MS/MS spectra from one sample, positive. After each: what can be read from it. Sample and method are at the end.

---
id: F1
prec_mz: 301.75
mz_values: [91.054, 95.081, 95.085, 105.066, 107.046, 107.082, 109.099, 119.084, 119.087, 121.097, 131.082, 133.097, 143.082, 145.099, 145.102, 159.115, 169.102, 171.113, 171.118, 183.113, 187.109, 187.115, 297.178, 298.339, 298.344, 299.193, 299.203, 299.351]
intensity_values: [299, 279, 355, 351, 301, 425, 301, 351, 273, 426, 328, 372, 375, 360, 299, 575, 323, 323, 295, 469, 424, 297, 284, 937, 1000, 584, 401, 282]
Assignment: Low-mass fragments fit 95.085 C7H11+. No confident formula. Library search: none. tR 29.6 min.

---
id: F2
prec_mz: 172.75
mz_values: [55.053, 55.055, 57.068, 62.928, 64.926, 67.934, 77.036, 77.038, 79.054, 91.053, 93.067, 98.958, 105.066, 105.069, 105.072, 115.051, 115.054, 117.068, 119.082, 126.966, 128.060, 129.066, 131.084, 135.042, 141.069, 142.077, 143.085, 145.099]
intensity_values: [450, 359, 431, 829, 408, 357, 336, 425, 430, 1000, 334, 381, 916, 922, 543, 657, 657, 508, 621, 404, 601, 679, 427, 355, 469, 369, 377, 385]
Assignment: No confident formula. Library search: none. tR 29.6 min.

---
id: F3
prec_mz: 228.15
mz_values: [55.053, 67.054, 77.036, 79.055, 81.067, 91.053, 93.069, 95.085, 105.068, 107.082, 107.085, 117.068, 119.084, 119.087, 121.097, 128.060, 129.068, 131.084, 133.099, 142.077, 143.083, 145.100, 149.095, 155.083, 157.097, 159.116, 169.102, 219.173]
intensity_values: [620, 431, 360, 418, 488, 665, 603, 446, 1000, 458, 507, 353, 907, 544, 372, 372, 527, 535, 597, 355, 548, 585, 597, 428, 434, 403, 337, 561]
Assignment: Low-mass fragments fit 121.097 C4H13N2O2+, 107.082 C3H11N2O2+, 95.085 C7H11+. No confident formula. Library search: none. tR 29.6 min.

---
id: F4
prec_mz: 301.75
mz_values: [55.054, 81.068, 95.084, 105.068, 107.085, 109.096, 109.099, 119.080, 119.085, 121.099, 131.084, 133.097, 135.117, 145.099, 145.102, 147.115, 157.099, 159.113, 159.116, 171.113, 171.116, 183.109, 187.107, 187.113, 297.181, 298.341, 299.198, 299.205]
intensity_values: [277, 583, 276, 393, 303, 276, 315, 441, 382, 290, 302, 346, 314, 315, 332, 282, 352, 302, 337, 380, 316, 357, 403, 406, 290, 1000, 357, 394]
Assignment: Low-mass fragments fit 55.054 C4H7+. No confident formula. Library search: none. tR 29.6 min.

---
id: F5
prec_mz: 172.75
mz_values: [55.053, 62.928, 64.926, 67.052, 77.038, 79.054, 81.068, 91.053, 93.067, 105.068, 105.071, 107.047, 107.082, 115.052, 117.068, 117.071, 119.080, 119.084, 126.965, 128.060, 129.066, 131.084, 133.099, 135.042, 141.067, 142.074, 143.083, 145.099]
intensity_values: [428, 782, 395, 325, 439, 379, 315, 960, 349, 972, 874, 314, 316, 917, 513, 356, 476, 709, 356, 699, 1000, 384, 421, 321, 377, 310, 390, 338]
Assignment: No confident formula. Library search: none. tR 29.7 min.

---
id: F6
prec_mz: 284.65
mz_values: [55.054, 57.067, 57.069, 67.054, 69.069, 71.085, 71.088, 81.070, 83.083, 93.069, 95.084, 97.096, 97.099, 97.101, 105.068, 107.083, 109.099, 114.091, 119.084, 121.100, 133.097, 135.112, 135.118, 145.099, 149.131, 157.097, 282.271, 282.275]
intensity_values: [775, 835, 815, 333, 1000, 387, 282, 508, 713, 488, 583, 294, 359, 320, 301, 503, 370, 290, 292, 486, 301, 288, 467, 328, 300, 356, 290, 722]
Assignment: Low-mass fragments fit 81.070 C6H9+, 71.085 C5H11+, 55.054 C4H7+. No confident formula. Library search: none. tR 29.7 min.

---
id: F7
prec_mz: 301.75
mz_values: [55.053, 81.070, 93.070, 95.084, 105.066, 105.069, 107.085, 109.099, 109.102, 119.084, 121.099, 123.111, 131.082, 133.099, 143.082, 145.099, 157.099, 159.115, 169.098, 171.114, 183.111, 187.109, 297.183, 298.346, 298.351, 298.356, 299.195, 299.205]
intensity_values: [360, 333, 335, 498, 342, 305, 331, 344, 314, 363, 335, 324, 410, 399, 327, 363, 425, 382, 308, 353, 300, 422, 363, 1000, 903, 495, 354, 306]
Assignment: Low-mass fragments fit 93.070 C7H9+, 81.070 C6H9+. No confident formula. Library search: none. tR 29.7 min.

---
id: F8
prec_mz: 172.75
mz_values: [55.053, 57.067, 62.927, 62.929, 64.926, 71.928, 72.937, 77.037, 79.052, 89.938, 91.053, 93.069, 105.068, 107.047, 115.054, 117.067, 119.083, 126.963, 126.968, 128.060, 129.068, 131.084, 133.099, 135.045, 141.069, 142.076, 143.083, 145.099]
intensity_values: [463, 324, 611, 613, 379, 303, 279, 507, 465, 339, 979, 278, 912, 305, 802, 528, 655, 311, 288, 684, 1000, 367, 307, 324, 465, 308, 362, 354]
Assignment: No confident formula. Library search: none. tR 29.7 min.

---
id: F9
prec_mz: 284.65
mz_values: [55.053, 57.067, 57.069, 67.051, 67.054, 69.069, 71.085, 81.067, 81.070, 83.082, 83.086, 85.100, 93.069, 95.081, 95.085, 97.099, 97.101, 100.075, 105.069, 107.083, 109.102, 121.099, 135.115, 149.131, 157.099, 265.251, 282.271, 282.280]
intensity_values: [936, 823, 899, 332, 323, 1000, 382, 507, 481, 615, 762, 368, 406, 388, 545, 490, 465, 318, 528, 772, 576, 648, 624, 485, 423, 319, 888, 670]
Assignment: Low-mass fragments fit 83.086 C6H11+, 81.070 C6H9+, 71.085 C5H11+. No confident formula. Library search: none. tR 29.7 min.

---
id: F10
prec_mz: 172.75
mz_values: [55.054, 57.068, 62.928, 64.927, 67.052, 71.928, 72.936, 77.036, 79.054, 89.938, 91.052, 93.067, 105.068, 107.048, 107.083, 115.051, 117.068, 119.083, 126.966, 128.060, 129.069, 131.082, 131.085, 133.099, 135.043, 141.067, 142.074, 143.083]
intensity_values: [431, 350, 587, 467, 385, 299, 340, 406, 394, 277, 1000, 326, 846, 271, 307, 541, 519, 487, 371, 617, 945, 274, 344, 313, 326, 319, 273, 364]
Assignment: No confident formula. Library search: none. tR 29.7 min.

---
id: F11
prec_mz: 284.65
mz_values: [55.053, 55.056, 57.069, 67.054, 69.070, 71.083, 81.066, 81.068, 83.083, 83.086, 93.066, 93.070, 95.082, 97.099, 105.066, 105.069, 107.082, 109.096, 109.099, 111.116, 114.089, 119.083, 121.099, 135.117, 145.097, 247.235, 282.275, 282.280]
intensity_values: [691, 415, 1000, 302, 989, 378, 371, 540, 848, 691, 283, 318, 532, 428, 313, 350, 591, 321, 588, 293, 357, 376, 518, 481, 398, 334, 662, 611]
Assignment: Low-mass fragments fit 83.086 C6H11+, 69.070 C5H9+. No confident formula. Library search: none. tR 29.7 min.

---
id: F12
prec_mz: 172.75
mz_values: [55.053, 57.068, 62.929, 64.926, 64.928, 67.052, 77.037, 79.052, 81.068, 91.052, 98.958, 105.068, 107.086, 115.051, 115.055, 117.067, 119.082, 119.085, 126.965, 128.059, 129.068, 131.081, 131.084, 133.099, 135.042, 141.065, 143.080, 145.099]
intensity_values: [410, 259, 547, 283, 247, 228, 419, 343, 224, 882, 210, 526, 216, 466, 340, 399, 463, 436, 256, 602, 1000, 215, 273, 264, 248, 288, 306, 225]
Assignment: No confident formula. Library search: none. tR 29.7 min.

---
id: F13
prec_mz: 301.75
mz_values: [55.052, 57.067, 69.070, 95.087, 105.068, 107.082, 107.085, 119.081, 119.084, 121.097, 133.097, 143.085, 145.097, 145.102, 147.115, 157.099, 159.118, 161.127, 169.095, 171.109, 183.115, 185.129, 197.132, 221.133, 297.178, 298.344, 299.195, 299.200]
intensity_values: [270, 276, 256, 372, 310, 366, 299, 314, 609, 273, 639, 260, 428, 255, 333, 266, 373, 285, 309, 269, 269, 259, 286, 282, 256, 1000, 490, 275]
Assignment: Low-mass fragments fit 69.070 C5H9+. No confident formula. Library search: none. tR 29.7 min.

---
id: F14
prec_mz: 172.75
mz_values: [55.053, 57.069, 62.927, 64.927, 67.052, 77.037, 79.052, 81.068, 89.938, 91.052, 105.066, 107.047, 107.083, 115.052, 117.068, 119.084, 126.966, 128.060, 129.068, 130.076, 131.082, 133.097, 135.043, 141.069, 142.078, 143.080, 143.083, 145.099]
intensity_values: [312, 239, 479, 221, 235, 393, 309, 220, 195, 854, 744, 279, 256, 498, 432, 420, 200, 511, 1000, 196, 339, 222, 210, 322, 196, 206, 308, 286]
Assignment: No confident formula. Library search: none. tR 29.7 min.

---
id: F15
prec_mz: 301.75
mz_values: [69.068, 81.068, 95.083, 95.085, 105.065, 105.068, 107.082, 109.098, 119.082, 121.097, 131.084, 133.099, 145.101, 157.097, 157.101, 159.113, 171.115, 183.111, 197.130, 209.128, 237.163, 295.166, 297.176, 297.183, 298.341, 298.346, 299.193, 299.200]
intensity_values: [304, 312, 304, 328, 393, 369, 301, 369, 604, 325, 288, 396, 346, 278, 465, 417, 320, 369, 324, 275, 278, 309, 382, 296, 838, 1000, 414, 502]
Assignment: Low-mass fragments fit 95.085 C7H11+. No confident formula. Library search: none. tR 29.7 min.

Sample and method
Study organism: Water
Preparation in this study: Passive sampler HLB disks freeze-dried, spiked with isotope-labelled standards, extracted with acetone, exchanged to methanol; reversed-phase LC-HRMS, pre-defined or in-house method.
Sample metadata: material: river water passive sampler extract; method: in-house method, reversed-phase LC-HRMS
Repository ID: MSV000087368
